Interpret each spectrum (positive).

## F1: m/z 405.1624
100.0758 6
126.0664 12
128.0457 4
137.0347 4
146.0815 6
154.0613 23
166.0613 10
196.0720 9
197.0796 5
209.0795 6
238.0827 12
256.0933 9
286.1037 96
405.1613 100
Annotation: Ranked ion formulas (unconfirmed): C15H25N4O9+ (score 0.29, explains 94%). By mass alone: 154.0613 C6H8N3O2+, 146.0815 C6H12NO3+, 126.0664 C5H8N3O+, 100.0758 C5H10NO+. tR 3.1 min.

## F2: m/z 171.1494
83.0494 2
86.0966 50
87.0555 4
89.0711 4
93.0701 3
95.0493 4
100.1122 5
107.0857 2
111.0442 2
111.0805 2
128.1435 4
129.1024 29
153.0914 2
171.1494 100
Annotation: Likely formula C9H18N2O ([M+H]+, ion C9H19N2O+). tR 3.1 min.
Annotated peaks: 171.1494 = C9H19N2O+ precursor; 129.1024 = C6H13N2O+ loss of C3H6; 128.1435 = C8H18N+ loss of HNCO; 111.0805 = C7H11O+ loss of C2H8N2; 107.0857 = C8H11+ loss of CH8N2O; 100.1122 = C6H14N+ loss of C3H5NO; 93.0701 = C7H9+ loss of C2H10N2O; 89.0711 = C3H9N2O+ loss of C6H10; 87.0555 = C3H7N2O+ loss of C6H12; 86.0966 = C5H12N+ loss of C4H7NO; 83.0494 = C5H7O+ loss of C4H12N2

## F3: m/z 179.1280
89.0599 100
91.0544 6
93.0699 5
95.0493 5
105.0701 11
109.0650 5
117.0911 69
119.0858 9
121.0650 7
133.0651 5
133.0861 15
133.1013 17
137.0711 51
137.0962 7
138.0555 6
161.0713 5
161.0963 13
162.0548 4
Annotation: Tentatively 2-[2-(2-Ethoxyethoxy)ethoxy]ethanol, CCOCCOCCOCCO or a related isomer (C8H18O4, [M+H]+). Class: Organooxygen compounds. tR 3.1 min.
Annotated peaks: 133.0861 = C6H13O3+ loss of C2H6O; 117.0911 = C6H13O2+ loss of C2H6O2; 109.0650 = C7H9O+ loss of CH10O3; 95.0493 = C6H7O+ loss of C2H12O3; 93.0699 = C7H9+ loss of CH10O4; 91.0544 = C7H7+ loss of CH12O4; 89.0599 = C4H9O2+ loss of C4H10O2
Chance of each structure for C8H18O4 [M+H]+: 2-[2-(2-Ethoxyethoxy)ethoxy]ethanol, CCOCCOCCOCCO 27%; something else 73%

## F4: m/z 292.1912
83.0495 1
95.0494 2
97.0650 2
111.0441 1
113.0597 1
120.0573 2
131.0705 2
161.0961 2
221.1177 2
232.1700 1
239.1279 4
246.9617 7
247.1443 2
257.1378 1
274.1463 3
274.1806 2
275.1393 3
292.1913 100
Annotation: Best ion formula, uncertain: C17H26NO3+. tR 3.2 min.
Annotated peaks: 292.1913 = C17H26NO3+ precursor; 274.1806 = C17H24NO2+ loss of H2O; 232.1700 = C15H22NO+ loss of C2H4O2; 221.1177 = C13H17O3+ loss of C4H9N; 161.0961 = C11H13O+; 131.0705 = C6H11O3+; 120.0573 = C8H8O+•; 113.0597 = C6H9O2+; 111.0441 = C6H7O2+; 97.0650 = C6H9O+; 95.0494 = C6H7O+; 83.0495 = C5H7O+

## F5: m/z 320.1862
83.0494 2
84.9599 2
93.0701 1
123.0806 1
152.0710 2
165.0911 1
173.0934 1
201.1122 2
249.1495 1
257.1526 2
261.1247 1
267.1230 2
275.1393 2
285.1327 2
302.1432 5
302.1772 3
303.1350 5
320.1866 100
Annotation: By mass alone: 152.0710 C8H10NO2+, 123.0806 C8H11O+, 93.0701 C7H9+, 83.0494 C5H7O+. tR 3.2 min.

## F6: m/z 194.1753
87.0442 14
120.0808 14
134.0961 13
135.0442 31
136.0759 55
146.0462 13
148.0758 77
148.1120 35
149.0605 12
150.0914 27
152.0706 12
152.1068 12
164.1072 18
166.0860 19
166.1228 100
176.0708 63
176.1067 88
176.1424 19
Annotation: Unknown. tR 3.2 min.

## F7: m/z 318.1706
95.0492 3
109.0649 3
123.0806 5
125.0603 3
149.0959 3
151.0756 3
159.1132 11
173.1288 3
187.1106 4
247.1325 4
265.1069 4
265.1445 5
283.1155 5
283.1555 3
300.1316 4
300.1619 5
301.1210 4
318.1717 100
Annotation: By mass alone: 173.1288 C8H17N2O2+, 159.1132 C7H15N2O2+, 151.0756 C9H11O2+, 149.0959 C10H13O+, 125.0603 C7H9O2+, 123.0806 C8H11O+, 109.0649 C7H9O+, 95.0492 C6H7O+. tR 3.2 min.

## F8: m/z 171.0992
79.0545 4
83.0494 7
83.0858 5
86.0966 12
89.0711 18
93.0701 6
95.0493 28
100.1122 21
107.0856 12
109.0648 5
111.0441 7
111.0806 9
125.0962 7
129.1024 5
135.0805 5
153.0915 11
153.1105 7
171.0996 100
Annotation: By mass alone: 129.1024 C6H13N2O+, 111.0441 C6H7O2+, 95.0493 C6H7O+. tR 3.2 min.

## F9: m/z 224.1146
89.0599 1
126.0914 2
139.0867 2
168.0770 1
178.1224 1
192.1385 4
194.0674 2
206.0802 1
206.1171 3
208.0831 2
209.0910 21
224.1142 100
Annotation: Likely formula C9H13N5O2 ([M+H]+, ion C9H14N5O2+). tR 3.3 min.
Annotated peaks: 224.1142 = C9H14N5O2+ precursor; 209.0910 = C8H11N5O2+•; 208.0831 = C8H10N5O2+ loss of CH4; 194.0674 = C7H8N5O2+ loss of C2H6; 168.0770 = C7H10N3O2+ loss of C2H4N2; 139.0867 = C7H11N2O+ loss of C2H3N3O; 126.0914 = C7H12NO+ loss of C2H2N4O

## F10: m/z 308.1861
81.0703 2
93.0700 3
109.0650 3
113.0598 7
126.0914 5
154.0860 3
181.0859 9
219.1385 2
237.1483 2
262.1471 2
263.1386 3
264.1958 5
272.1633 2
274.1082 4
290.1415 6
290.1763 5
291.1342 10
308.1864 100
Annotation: Composition C17H26NO4+; not identified further. This scan alone may not settle the call. tR 3.3 min.
Annotated peaks: 308.1864 = C17H26NO4+ precursor; 290.1763 = C17H24NO3+ loss of H2O; 264.1958 = C16H26NO2+ loss of CO2; 237.1483 = C14H21O3+ loss of C3H5NO; 219.1385 = C14H19O2+ loss of C3H7NO2; 181.0859 = C10H13O3+; 154.0860 = C8H12NO2+; 126.0914 = C7H12NO+; 113.0598 = C6H9O2+; 109.0650 = C7H9O+; 93.0700 = C7H9+; 81.0703 = C6H9+

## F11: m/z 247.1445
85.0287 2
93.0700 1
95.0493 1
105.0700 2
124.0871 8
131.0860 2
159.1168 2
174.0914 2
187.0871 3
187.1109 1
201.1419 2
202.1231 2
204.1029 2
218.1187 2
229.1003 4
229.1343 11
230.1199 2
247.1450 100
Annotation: Best ion formula, uncertain: C14H19N2O2+. tR 3.3 min.
Annotated peaks: 247.1450 = C14H19N2O2+ precursor; 229.1343 = C14H17N2O+ loss of H2O; 218.1187 = C13H16NO2+ loss of CH3N; 204.1029 = C12H14NO2+ loss of C2H5N; 202.1231 = C13H16NO+ loss of CH3NO; 187.0871 = C11H11N2O+ loss of C3H8O; 174.0914 = C11H12NO+ loss of C3H7NO; 159.1168 = C12H15+ loss of C2H4N2O2; 131.0860 = C10H11+; 105.0700 = C8H9+; 95.0493 = C6H7O+; 93.0700 = C7H9+; 85.0287 = C4H5O2+

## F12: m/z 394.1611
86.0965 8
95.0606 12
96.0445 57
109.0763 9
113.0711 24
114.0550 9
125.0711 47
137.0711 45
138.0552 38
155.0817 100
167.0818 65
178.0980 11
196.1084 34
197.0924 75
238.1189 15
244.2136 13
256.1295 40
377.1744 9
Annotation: Best ion formula, uncertain: C18H24N3O7+. tR 3.3 min.
Annotated peaks: 256.1295 = C11H18N3O4+; 238.1189 = C11H16N3O3+; 197.0924 = C9H13N2O3+; 196.1084 = C9H14N3O2+; 178.0980 = C9H12N3O+; 167.0818 = C8H11N2O2+; 155.0817 = C7H11N2O2+; 138.0552 = C7H8NO2+; 137.0711 = C7H9N2O+; 125.0711 = C6H9N2O+; 114.0550 = C5H8NO2+; 113.0711 = C5H9N2O+; 109.0763 = C6H9N2+; 96.0445 = C5H6NO+; 95.0606 = C5H7N2+; 86.0965 = C5H12N+

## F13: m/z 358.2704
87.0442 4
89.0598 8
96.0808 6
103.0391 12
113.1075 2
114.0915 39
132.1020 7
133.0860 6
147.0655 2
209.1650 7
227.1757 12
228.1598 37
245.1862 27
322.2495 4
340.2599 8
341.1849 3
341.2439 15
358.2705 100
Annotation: Tentatively 6-[6-(6-aminohexanoylamino)hexanoylamino]hexanoic acid, NCCCCCC(=O)NCCCCCC(=O)NCCCCCC(=O)O (C18H35N3O4, [M+H]+). tR 3.3 min.
Annotated peaks: 358.2705 = C18H36N3O4+ precursor; 341.2439 = C18H33N2O4+ loss of NH3; 340.2599 = C18H34N3O3+ loss of H2O; 322.2495 = C18H32N3O2+ loss of 2 H2O; 245.1862 = C12H25N2O3+; 228.1598 = C12H22NO3+; 227.1757 = C12H23N2O2+; 209.1650 = C12H21N2O+; 147.0655 = C6H11O4+; 132.1020 = C6H14NO2+; 114.0915 = C6H12NO+; 113.1075 = C6H13N2+; 103.0391 = C4H7O3+; 96.0808 = C6H10N+; 87.0442 = C4H7O2+
Chance of each structure for C18H35N3O4 [M+H]+: 6-[6-(6-aminohexanoylamino)hexanoylamino]hexanoic acid, NCCCCCC(=O)NCCCCCC(=O)NCCCCCC(=O)O 66%; something else 34%

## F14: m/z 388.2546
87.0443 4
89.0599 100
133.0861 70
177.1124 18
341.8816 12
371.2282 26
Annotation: [M+NH4]+ of C16H34O9, probably Octaethylene glycol, OCCOCCOCCOCCOCCOCCOCCOCCO. Class: Organooxygen compounds. tR 3.3 min.
Annotated peaks: 371.2282 = C16H35O9+ loss of NH3; 177.1124 = C8H17O4+; 133.0861 = C6H13O3+; 89.0599 = C4H9O2+; 87.0443 = C4H7O2+
Chance of each structure for C16H34O9 [M+NH4]+: Octaethylene glycol, OCCOCCOCCOCCOCCOCCOCCOCCO 89%; something else 11%

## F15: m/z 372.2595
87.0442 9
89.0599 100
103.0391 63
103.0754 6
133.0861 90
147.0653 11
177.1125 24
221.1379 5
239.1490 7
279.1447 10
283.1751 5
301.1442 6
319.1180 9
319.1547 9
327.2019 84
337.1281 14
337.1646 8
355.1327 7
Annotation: Likely formula C16H34O8 ([M+NH4]+, ion C16H38NO8+). tR 3.3 min.
Annotated peaks: 327.2019 = C14H31O8+ loss of C2H7N; 283.1751 = C12H27O7+ loss of C4H11NO; 239.1490 = C10H23O6+; 177.1125 = C8H17O4+; 147.0653 = C6H11O4+; 133.0861 = C6H13O3+; 103.0754 = C5H11O2+; 103.0391 = C4H7O3+; 89.0599 = C4H9O2+; 87.0442 = C4H7O2+
Chance of each structure for C16H34O8 [M+NH4]+: CCOCCOCCOCCOCCOCCOCCOCCO 13%; something else 87%

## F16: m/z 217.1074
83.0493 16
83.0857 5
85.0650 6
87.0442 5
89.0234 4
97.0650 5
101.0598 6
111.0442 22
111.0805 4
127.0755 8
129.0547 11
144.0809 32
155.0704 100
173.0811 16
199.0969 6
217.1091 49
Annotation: Best ion formula, uncertain: C10H17O5+. tR 3.4 min.
Annotated peaks: 217.1091 = C10H17O5+ precursor; 199.0969 = C10H15O4+ loss of H2O; 173.0811 = C8H13O4+ loss of C2H4O; 155.0704 = C8H11O3+ loss of C2H6O2; 129.0547 = C6H9O3+ loss of C4H8O2; 127.0755 = C7H11O2+ loss of C3H6O3; 111.0805 = C7H11O+; 111.0442 = C6H7O2+; 101.0598 = C5H9O2+; 97.0650 = C6H9O+; 89.0234 = C3H5O3+; 87.0442 = C4H7O2+; 85.0650 = C5H9O+; 83.0857 = C6H11+; 83.0493 = C5H7O+

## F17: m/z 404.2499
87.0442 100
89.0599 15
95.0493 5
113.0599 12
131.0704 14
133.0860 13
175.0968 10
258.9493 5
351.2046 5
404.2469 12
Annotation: Best ion formula, uncertain: C16H38NO10+. Another ion of the same compound would help confirm this. tR 3.4 min.
Annotated peaks: 404.2469 = C16H38NO10+ precursor; 175.0968 = C8H15O4+; 133.0860 = C6H13O3+; 131.0704 = C6H11O3+; 113.0599 = C6H9O2+; 95.0493 = C6H7O+; 89.0599 = C4H9O2+; 87.0442 = C4H7O2+

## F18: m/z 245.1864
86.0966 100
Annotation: Tentatively H-Leu-Ile-OH, CCC(C)C(NC(=O)C(N)CC(C)C)C(=O)O or a related isomer (C12H24N2O3, [M+H]+). Class: Carboxylic acids and derivatives. tR 3.4 min.
Annotated peaks: 86.0966 = C5H12N+
Chance of each structure for C12H24N2O3 [M+H]+: Isoleucylisoleucine, CCC(C)C(N)C(=O)NC(C(=O)O)C(C)CC 6%; Leucylleucine, CC(C)CC(N)C(=O)NC(CC(C)C)C(=O)O 5%; H-Leu-Ile-OH, CCC(C)C(NC(=O)C(N)CC(C)C)C(=O)O 5%; H-Ile-Leu-OH, CCC(C)C(N)C(=O)NC(CC(C)C)C(=O)O 4%; something else 80%

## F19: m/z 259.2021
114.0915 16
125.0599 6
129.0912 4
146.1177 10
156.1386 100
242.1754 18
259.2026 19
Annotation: Tentatively 7-(6-aminohexylamino)-7-oxoheptanoic acid, NCCCCCCNC(=O)CCCCCC(=O)O or a related isomer (C13H26N2O3, [M+H]+). This scan alone may not settle the call. tR 3.4 min.
Annotated peaks: 259.2026 = C13H27N2O3+ precursor; 242.1754 = C13H24NO3+ loss of NH3; 156.1386 = C9H18NO+; 146.1177 = C7H16NO2+; 129.0912 = C7H13O2+; 125.0599 = C7H9O2+; 114.0915 = C6H12NO+
Chance of each structure for C13H26N2O3 [M+H]+: 7-(6-aminohexylamino)-7-oxoheptanoic acid, NCCCCCCNC(=O)CCCCCC(=O)O 28%; methyl 6-(6-aminohexylamino)-6-oxohexanoate, COC(=O)CCCCC(=O)NCCCCCCN 3%; something else 69%

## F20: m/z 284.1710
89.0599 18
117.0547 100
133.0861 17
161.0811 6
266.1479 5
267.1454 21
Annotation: Tentatively COC(=O)COCCOCCOCCOCCO (C11H22O7, [M+NH4]+). Class: Carboxylic acids and derivatives. tR 3.4 min.
Annotated peaks: 133.0861 = C6H13O3+; 117.0547 = C5H9O3+; 89.0599 = C4H9O2+
Chance of each structure for C11H22O7 [M+NH4]+: COC(=O)COCCOCCOCCOCCO 69%; something else 31%

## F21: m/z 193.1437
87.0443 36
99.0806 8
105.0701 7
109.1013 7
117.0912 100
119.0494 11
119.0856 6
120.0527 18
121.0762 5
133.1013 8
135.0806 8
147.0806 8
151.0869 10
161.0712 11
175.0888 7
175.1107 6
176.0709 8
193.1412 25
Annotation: Likely formula C9H20O4 ([M+H]+, ion C9H21O4+). tR 3.5 min.
Annotated peaks: 117.0912 = C6H13O2+ loss of C3H8O2; 109.1013 = C8H13+ loss of CH8O4; 105.0701 = C8H9+ loss of CH12O4; 99.0806 = C6H11O+ loss of C3H10O3; 87.0443 = C4H7O2+

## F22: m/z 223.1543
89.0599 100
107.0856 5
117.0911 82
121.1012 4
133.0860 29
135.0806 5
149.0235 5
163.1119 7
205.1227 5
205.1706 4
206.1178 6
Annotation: Tentatively 3,6,9,12-Tetraoxatetradecan-1-ol, CCOCCOCCOCCOCCO (C10H22O5, [M+H]+). Class: Organooxygen compounds. tR 3.5 min.
Annotated peaks: 135.0806 = C9H11O+ loss of CH12O4; 133.0860 = C6H13O3+ loss of C4H10O2; 121.1012 = C9H13+; 117.0911 = C6H13O2+; 107.0856 = C8H11+; 89.0599 = C4H9O2+
Chance of each structure for C10H22O5 [M+H]+: 3,6,9,12-Tetraoxatetradecan-1-ol, CCOCCOCCOCCOCCO 57%; something else 43%

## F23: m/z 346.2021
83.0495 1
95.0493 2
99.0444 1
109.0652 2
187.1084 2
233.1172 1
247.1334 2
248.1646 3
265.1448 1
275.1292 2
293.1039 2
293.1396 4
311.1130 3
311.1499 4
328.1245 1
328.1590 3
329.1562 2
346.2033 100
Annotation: Best ion formula, uncertain: C20H28NO4+. tR 3.5 min.
Annotated peaks: 346.2033 = C20H28NO4+ precursor; 248.1646 = C15H22NO2+ loss of C5H6O2; 247.1334 = C15H19O3+ loss of C5H9NO; 233.1172 = C14H17O3+; 109.0652 = C7H9O+; 99.0444 = C5H7O2+; 95.0493 = C6H7O+; 83.0495 = C5H7O+

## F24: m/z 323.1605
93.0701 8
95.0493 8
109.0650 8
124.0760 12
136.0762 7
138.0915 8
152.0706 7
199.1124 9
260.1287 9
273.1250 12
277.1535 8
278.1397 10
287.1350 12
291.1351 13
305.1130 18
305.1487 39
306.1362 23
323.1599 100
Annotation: Likely formula C16H22N2O5 ([M+H]+, ion C16H23N2O5+). tR 3.5 min.
Annotated peaks: 323.1599 = C16H23N2O5+ precursor; 291.1351 = C15H19N2O4+ loss of CH4O; 278.1397 = C15H20NO4+ loss of CH3NO; 260.1287 = C15H18NO3+ loss of CH5NO2; 199.1124 = C14H15O+; 152.0706 = C8H10NO2+; 138.0915 = C8H12NO+; 136.0762 = C8H10NO+; 124.0760 = C7H10NO+; 109.0650 = C7H9O+; 95.0493 = C6H7O+; 93.0701 = C7H9+

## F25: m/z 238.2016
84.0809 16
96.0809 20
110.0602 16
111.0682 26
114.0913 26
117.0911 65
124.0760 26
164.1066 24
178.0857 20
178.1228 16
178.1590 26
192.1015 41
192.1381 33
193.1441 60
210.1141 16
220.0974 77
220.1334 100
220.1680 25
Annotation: Best ion formula, uncertain: C11H28NO4+. This scan alone may not settle the call. tR 3.6 min.

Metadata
Source given for the study: environmental samples
MS platform: Q Exactive
Study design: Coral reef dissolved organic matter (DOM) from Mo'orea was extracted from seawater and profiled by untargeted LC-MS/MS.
Material: seawater DOM (PPL extract)
Setting: coral reef, Mo'orea
Method: Q Exactive LC-MS/MS, PPL extract
Study: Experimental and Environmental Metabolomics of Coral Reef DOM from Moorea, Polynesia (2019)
